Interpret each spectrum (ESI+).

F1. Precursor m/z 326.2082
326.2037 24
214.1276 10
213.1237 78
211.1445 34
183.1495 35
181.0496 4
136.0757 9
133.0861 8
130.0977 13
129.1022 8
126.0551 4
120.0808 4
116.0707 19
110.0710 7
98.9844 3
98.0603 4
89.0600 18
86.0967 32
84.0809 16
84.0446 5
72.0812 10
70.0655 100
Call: [M+H]+ of C16H27N3O4; a weak lead is Ile-Pro-Pro, CCC(C)C(N)C(=O)N1CCCC1C(=O)N1CCCC1C(=O)O or something close to it. Likely class: Polypeptides. RT = 1.3 min.
Peaks:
  70.0655: C4H8N+
  72.0812: C4H10N+
  84.0446: C4H6NO+
  84.0809: C5H10N+
  86.0967: C5H12N+
  110.0710: C5H8N3+
  116.0707: C5H10NO2+
  120.0808: C8H10N+
  126.0551: C6H8NO2+
  129.1022: C6H13N2O+
  130.0977: C5H12N3O+
  136.0757: C8H10NO+
  181.0496: C9H9O4+
  183.1495: C10H19N2O+
  211.1445: C11H19N2O2+
  213.1237: C10H17N2O3+
Possible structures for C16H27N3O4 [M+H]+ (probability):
  0.55 Ile-Pro-Pro, CCC(C)C(N)C(=O)N1CCCC1C(=O)N1CCCC1C(=O)O
  0.13 Leu-Pro-Pro, CC(C)CC(N)C(=O)N1CCCC1C(=O)N1CCCC1C(=O)O
  0.32 none of these

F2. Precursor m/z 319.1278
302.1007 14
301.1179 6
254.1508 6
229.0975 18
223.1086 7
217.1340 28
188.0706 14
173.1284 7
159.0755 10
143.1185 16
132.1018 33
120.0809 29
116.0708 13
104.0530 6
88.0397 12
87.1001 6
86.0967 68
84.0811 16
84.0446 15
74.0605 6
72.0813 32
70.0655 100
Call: Best ion formula, uncertain: C16H19N2O5+. A better scan would help confirm this. RT = 1.3 min.
Peaks:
  70.0655: C4H8N+
  72.0813: C4H10N+
  74.0605: C3H8NO+
  84.0446: C4H6NO+
  84.0811: C5H10N+
  86.0967: C5H12N+
  88.0397: C3H6NO2+
  116.0708: C5H10NO2+
  120.0809: C8H10N+
  132.1018: C6H14NO2+
  159.0755: C6H11N2O3+
  188.0706: C11H10NO2+
  217.1340: C13H17N2O+
  223.1086: C11H15N2O3+
  229.0975: C13H13N2O2+
  301.1179: C16H17N2O4+
  302.1007: C16H16NO5+

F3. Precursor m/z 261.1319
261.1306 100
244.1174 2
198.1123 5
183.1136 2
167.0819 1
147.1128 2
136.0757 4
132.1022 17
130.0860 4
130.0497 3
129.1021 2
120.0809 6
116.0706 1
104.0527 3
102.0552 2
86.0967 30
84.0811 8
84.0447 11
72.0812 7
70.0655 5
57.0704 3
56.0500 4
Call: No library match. No confident formula. By mass alone: 120.0809 C8H10N+, 102.0552 C4H8NO2+, 86.0967 C5H12N+, 84.0811 C5H10N+, 84.0447 C4H6NO+, 72.0812 C4H10N+, 70.0655 C4H8N+, 57.0704 C4H9+, 56.0500 C3H6N+. Possible markers: 120.0809 (phenylalanine immonium), 86.0967 (leucine or isoleucine immonium), 84.0811 (lysine or pipecolate immonium). RT = 1.2 min

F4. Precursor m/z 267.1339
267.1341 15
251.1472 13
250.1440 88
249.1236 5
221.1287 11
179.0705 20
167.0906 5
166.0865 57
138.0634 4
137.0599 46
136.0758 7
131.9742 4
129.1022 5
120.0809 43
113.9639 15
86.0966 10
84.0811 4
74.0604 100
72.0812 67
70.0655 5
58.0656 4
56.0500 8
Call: Likely H-Thr-Phe-OH, CC(O)C(N)C(=O)NC(Cc1ccccc1)C(=O)O or a close isomer (C13H18N2O4, [M+H]+). Likely class: Carboxylic acids and derivatives. RT = 1.2 min.
Peaks:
  56.0500: C3H6N+
  58.0656: C3H8N+
  70.0655: C4H8N+
  72.0812: C4H10N+
  74.0604: C3H8NO+
  84.0811: C5H10N+
  86.0966: C5H12N+
  120.0809: C8H10N+
  129.1022: C6H13N2O+
  136.0758: C8H10NO+
  137.0599: C8H9O2+
  166.0865: C9H12NO2+
  179.0705: C10H11O3+
  221.1287: C12H17N2O2+
  249.1236: C13H17N2O3+
  267.1341: C13H19N2O4+ (precursor)
Possible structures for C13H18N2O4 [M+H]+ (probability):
  0.80 H-Thr-Phe-OH, CC(O)C(N)C(=O)NC(Cc1ccccc1)C(=O)O
  0.20 none of these

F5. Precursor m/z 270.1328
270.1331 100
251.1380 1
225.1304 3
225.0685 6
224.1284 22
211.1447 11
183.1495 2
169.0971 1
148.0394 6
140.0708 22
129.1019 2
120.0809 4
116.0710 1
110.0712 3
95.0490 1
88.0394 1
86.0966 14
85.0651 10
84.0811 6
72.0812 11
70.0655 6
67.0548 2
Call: C13H20NO5+; most likely C13H19NO5 as [M+H]+. No structure assigned. RT = 1.1 min.
Peaks:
  67.0548: C5H7+
  70.0655: C4H8N+
  72.0812: C4H10N+
  84.0811: C5H10N+
  85.0651: C5H9O+
  86.0966: C5H12N+
  88.0394: C3H6NO2+
  95.0490: C6H7O+
  116.0710: C5H10NO2+
  120.0809: C8H10N+
  140.0708: C7H10NO2+
  148.0394: C8H6NO2+
  224.1284: C12H18NO3+
  270.1331: C13H20NO5+ (precursor)

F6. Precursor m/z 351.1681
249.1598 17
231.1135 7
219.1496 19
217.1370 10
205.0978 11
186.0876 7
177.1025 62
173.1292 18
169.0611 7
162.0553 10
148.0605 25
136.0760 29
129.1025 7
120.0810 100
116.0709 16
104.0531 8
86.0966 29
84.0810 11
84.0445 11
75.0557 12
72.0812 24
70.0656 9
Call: C16H23N4O5+; most likely C16H22N4O5 as [M+H]+. No structure assigned. A better scan would help confirm this. RT = 1.2 min.
Peaks:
  70.0656: C4H8N+
  72.0812: C4H10N+
  75.0557: C2H7N2O+
  84.0445: C4H6NO+
  84.0810: C5H10N+
  86.0966: C5H12N+
  116.0709: C5H10NO2+
  120.0810: C8H10N+
  129.1025: C6H13N2O+
  136.0760: C8H10NO+
  148.0605: C5H10NO4+
  162.0553: C9H8NO2+
  169.0611: C7H9N2O3+
  173.1292: C8H17N2O2+
  177.1025: C10H13N2O+
  186.0876: C7H12N3O3+
  205.0978: C11H13N2O2+
  219.1496: C13H19N2O+
  231.1135: C13H15N2O2+
  249.1598: C14H21N2O2+
Possible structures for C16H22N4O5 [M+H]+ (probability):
  0.33 Gly-Gln-Phe, NCC(=O)NC(CCC(N)=O)C(=O)NC(Cc1ccccc1)C(=O)O
  0.03 Gly-Phe-Gln, NCC(=O)NC(Cc1ccccc1)C(=O)NC(CCC(N)=O)C(=O)O
  0.64 none of these

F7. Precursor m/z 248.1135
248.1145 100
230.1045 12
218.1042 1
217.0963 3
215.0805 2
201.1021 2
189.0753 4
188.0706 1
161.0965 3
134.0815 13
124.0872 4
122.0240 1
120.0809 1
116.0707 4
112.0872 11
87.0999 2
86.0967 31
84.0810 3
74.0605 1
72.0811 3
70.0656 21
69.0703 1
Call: Best ion formula, uncertain: C11H14N5O2+. A better scan would help confirm this. RT = 1.1 min.
Peaks:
  70.0656: C4H8N+
  72.0811: C4H10N+
  84.0810: C5H10N+
  112.0872: C5H10N3+
  116.0707: C5H10NO2+
  124.0872: C6H10N3+
  230.1045: C11H12N5O+
  248.1145: C11H14N5O2+ (precursor)

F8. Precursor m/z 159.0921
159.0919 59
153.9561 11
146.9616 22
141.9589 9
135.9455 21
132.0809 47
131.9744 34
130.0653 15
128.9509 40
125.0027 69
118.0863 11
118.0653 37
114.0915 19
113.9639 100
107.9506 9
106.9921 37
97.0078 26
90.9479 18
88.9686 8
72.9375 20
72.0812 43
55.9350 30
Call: Best ion formula, uncertain: C10H11N2+. Some main peaks are unassigned, so the spectrum may be mixed. RT = 1.2 min

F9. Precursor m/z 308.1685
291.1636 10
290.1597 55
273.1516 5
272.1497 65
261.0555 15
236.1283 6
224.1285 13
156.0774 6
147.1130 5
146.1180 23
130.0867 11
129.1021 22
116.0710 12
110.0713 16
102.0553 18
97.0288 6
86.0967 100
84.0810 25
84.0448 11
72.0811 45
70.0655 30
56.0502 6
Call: Best ion formula, uncertain: C13H26NO7+. RT = 1.1 min.
Peaks:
  56.0502: C3H6N+
  70.0655: C4H8N+
  72.0811: C4H10N+
  84.0448: C4H6NO+
  84.0810: C5H10N+
  86.0967: C5H12N+
  97.0288: C5H5O2+
  102.0553: C4H8NO2+
  116.0710: C5H10NO2+
  130.0867: C6H12NO2+
  146.1180: C7H16NO2+
  224.1285: C12H18NO3+
  236.1283: C13H18NO3+
  272.1497: C13H22NO5+
  290.1597: C13H24NO6+

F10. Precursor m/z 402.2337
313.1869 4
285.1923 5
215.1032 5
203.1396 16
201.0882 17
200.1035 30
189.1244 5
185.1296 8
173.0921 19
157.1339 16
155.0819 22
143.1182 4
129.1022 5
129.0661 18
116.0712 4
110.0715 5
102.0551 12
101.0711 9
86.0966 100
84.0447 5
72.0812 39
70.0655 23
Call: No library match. No confident formula. By mass alone: 102.0551 C4H8NO2+, 101.0711 C4H9N2O+, 86.0966 C5H12N+, 84.0447 C4H6NO+, 72.0812 C4H10N+, 70.0655 C4H8N+. Possible markers: 86.0966 (leucine or isoleucine immonium), 70.0655 (proline immonium). RT = 1.2 min

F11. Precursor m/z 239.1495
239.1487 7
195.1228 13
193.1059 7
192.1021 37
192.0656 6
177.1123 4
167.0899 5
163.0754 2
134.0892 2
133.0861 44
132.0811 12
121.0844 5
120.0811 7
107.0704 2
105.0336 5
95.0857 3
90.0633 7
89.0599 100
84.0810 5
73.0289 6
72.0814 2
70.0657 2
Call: [M+H]+ of C10H22O6; a weak lead is pentaethylene glycol, OCCOCCOCCOCCOCCO or something close to it. A better scan would help confirm this. RT = 1.2 min.
Peaks:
  73.0289: C3H5O2+
  89.0599: C4H9O2+
  105.0336: C7H5O+
  133.0861: C6H13O3+
  177.1123: C8H17O4+
  195.1228: C8H19O5+
  239.1487: C10H23O6+ (precursor)
Possible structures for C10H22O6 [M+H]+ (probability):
  0.37 pentaethylene glycol, OCCOCCOCCOCCOCCO
  0.63 none of these

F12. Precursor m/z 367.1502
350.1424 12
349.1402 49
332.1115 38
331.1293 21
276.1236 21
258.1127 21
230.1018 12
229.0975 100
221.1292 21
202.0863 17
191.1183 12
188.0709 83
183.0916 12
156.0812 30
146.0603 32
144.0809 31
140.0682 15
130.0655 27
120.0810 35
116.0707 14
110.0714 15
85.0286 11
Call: Likely 1-beta-D-Glucopyranosyl-L-tryptophan, NC(Cc1cn(C2OC(CO)C(O)C(O)C2O)c2ccccc12)C(=O)O or a close isomer (C17H22N2O7, [M+H]+). RT = 1.2 min.
Peaks:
  85.0286: C4H5O2+
  116.0707: C5H10NO2+
  120.0810: C8H10N+
  130.0655: C9H8N+
  144.0809: C10H10N+
  146.0603: C9H8NO+
  156.0812: C11H10N+
  183.0916: C12H11N2+
  188.0709: C11H10NO2+
  191.1183: C11H15N2O+
  202.0863: C12H12NO2+
  221.1292: C12H17N2O2+
  229.0975: C13H13N2O2+
  258.1127: C15H16NO3+
  276.1236: C15H18NO4+
  331.1293: C17H19N2O5+
  332.1115: C17H18NO6+
  349.1402: C17H21N2O6+
Possible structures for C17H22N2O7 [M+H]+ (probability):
  0.30 Tryptophan 2-C-mannoside, NC(Cc1c(C2OC(CO)C(O)C(O)C2O)[nH]c2ccccc12)C(=O)O
  0.22 1-beta-D-Glucopyranosyl-L-tryptophan, NC(Cc1cn(C2OC(CO)C(O)C(O)C2O)c2ccccc12)C(=O)O
  0.03 O=C(O)C1Cc2c([nH]c3ccccc23)C(C(O)C(O)C(O)C(O)CO)N1
  0.45 none of these

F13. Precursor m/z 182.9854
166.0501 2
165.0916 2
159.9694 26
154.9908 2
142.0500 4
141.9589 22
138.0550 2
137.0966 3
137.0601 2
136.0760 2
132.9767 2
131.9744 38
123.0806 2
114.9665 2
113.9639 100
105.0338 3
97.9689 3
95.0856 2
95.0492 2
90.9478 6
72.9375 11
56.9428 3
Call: Likely inorganic or metal-containing ion. RT = 1.2 min

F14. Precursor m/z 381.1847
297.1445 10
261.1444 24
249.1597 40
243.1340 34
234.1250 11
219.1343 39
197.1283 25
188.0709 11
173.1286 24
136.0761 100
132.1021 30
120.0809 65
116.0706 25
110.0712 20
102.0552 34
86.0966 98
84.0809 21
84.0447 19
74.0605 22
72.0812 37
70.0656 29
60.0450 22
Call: C15H29N2O9+; most likely C15H28N2O9 as [M+H]+. No structure assigned. Likely class: Carboxylic acids and derivatives. RT = 1.2 min.
Peaks:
  60.0450: C2H6NO+
  70.0656: C4H8N+
  72.0812: C4H10N+
  74.0605: C3H8NO+
  84.0447: C4H6NO+
  84.0809: C5H10N+
  86.0966: C5H12N+
  102.0552: C4H8NO2+
  116.0706: C5H10NO2+
  120.0809: C8H10N+
  132.1021: C6H14NO2+
  136.0761: C8H10NO+
  173.1286: C8H17N2O2+
  188.0709: C11H10NO2+
  197.1283: C10H17N2O2+
  219.1343: C9H19N2O4+
  234.1250: C14H18O3+•
  243.1340: C11H19N2O4+
  249.1597: C14H21N2O2+
  261.1444: C11H21N2O5+
  297.1445: C14H21N2O5+

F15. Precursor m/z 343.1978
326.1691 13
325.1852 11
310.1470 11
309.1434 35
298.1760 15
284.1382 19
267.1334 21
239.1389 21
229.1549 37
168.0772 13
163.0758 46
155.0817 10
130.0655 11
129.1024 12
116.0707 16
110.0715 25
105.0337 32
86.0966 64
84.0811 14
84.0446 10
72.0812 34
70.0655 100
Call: [M+H]+ of C15H26N4O5; a weak lead is Asn-Pro-Ile, CCC(C)C(NC(=O)C1CCCN1C(=O)C(N)CC(N)=O)C(=O)O or something close to it. RT = 1.3 min.
Peaks:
  70.0655: C4H8N+
  72.0812: C4H10N+
  84.0446: C4H6NO+
  84.0811: C5H10N+
  86.0966: C5H12N+
  105.0337: C7H5O+
  110.0715: C5H8N3+
  116.0707: C5H10NO2+
  129.1024: C6H13N2O+
  130.0655: C9H8N+
  155.0817: C7H11N2O2+
  163.0758: C10H11O2+
  168.0772: C7H10N3O2+
  229.1549: C11H21N2O3+
  239.1389: C12H19N2O3+
  267.1334: C13H19N2O4+
  284.1382: C13H20N2O5+•
  298.1760: C14H24N3O4+
  325.1852: C15H25N4O4+
  326.1691: C15H24N3O5+
Possible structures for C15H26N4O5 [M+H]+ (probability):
  0.13 Asn-Pro-Ile, CCC(C)C(NC(=O)C1CCCN1C(=O)C(N)CC(N)=O)C(=O)O
  0.08 Asn-Pro-Leu, CC(C)CC(NC(=O)C1CCCN1C(=O)C(N)CC(N)=O)C(=O)O
  0.79 none of these

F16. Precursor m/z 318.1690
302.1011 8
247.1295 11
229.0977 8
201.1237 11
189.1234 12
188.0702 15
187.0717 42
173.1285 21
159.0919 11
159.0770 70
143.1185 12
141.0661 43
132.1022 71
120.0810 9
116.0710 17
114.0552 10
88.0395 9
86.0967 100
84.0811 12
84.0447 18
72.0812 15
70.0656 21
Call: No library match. No confident formula. By mass alone: 159.0919 C10H11N2+, 120.0810 C8H10N+, 116.0710 C5H10NO2+, 114.0552 C5H8NO2+, 88.0395 C3H6NO2+, 86.0967 C5H12N+, 84.0811 C5H10N+, 84.0447 C4H6NO+, 72.0812 C4H10N+, 70.0656 C4H8N+. Possible markers: 86.0967 (leucine or isoleucine immonium), 84.0447 (glutamate or glutamine fragment), 70.0656 (proline immonium). RT = 1.2 min

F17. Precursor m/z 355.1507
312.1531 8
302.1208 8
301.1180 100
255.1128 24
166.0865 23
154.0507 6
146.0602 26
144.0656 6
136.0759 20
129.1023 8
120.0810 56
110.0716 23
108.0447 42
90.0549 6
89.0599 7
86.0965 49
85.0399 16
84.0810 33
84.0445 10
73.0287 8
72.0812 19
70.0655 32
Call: Best ion formula, uncertain: C16H23N2O7+. A better scan would help confirm this. RT = 1.3 min.
Peaks:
  70.0655: C4H8N+
  72.0812: C4H10N+
  73.0287: C3H5O2+
  84.0445: C4H6NO+
  84.0810: C5H10N+
  85.0399: C3H5N2O+
  86.0965: C5H12N+
  89.0599: C4H9O2+
  90.0549: C3H8NO2+
  108.0447: C6H6NO+
  120.0810: C8H10N+
  129.1023: C6H13N2O+
  136.0759: C8H10NO+
  144.0656: C6H10NO3+
  146.0602: C9H8NO+
  154.0507: C7H8NO3+
  166.0865: C9H12NO2+
  255.1128: C15H15N2O2+
  301.1180: C16H17N2O4+

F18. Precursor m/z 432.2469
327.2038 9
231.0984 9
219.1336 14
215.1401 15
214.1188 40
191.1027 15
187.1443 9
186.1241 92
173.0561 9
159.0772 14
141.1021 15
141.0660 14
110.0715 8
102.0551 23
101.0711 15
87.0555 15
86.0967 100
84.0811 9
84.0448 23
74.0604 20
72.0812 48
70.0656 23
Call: C18H34N5O7+; most likely C18H33N5O7 as [M+H]+. No structure assigned. A better scan would help confirm this. RT = 1.2 min.
Peaks:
  70.0656: C4H8N+
  72.0812: C4H10N+
  74.0604: C3H8NO+
  84.0448: C4H6NO+
  84.0811: C5H10N+
  86.0967: C5H12N+
  87.0555: C3H7N2O+
  101.0711: C4H9N2O+
  102.0551: C4H8NO2+
  110.0715: C5H8N3+
  141.0660: C6H9N2O2+
  141.1021: C7H13N2O+
  159.0772: C6H11N2O3+
  173.0561: C6H9N2O4+
  186.1241: C8H16N3O2+
  187.1443: C9H19N2O2+
  191.1027: C7H15N2O4+
  214.1188: C9H16N3O3+
  215.1401: C10H19N2O3+
  219.1336: C9H19N2O4+
  231.0984: C9H15N2O5+
  327.2038: C15H27N4O4+

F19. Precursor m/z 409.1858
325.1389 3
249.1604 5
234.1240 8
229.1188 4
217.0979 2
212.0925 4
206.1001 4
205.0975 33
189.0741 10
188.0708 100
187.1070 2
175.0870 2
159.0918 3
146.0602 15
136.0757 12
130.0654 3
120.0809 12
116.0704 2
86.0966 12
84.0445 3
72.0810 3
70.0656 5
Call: Tentatively Tryptophan, NC(Cc1c[nH]c2ccccc12)C(=O)O (C11H12N2O2, [2M+H]+). Another ion of the same compound would help confirm this. RT = 1.1 min.
Peaks:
  70.0656: C4H8N+
  86.0966: C5H12N+
  120.0809: C8H10N+
  136.0757: C8H10NO+
  146.0602: C9H8NO+
  188.0708: C11H10NO2+
  205.0975: C11H13N2O2+
  229.1188: C10H17N2O4+
  234.1240: C12H16N3O2+
  249.1604: C14H21N2O2+

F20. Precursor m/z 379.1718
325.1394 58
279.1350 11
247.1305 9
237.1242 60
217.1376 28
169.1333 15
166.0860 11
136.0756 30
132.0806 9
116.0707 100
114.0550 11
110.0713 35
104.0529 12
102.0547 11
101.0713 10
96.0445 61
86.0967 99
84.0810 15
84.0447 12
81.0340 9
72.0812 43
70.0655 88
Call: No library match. Formula candidates: C15H27N2O9+ (score 0.33, explains 87%). Losses from the precursor: 3 H2O to 325.1394. By mass alone: 132.0806 C9H10N+, 116.0707 C5H10NO2+, 114.0550 C5H8NO2+, 102.0547 C4H8NO2+, 101.0713 C4H9N2O+, 86.0967 C5H12N+, 84.0810 C5H10N+, 84.0447 C4H6NO+, 81.0340 C5H5O+, 72.0812 C4H10N+, 70.0655 C4H8N+. Possible markers: 86.0967 (leucine or isoleucine immonium), 84.0810 (lysine or pipecolate immonium), 70.0655 (proline immonium). RT = 1.2 min

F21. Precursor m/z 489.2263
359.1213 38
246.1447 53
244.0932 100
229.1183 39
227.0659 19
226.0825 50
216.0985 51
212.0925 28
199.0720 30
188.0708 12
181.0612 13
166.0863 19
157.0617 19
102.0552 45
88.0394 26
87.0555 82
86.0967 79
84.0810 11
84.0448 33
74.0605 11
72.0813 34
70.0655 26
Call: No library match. No confident formula. By mass alone: 102.0552 C4H8NO2+, 88.0394 C3H6NO2+, 87.0555 C3H7N2O+, 86.0967 C5H12N+, 84.0810 C5H10N+, 84.0448 C4H6NO+, 74.0605 C3H8NO+, 72.0813 C4H10N+, 70.0655 C4H8N+. Possible markers: 86.0967 (leucine or isoleucine immonium), 84.0448 (glutamate or glutamine fragment), 70.0655 (proline immonium). RT = 1.2 min

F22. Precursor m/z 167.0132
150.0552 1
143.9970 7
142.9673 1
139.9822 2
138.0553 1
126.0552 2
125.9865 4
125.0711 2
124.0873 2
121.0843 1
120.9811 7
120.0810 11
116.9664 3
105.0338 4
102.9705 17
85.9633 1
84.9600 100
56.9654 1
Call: Reads as calcium adduct ion (CaC5H7N2O2+). RT = 1.3 min

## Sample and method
Source: Mus musculus
MS platform: Q Exactive
This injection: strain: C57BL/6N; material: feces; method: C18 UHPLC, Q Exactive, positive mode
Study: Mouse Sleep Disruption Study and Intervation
Tags: Sleep Disruption
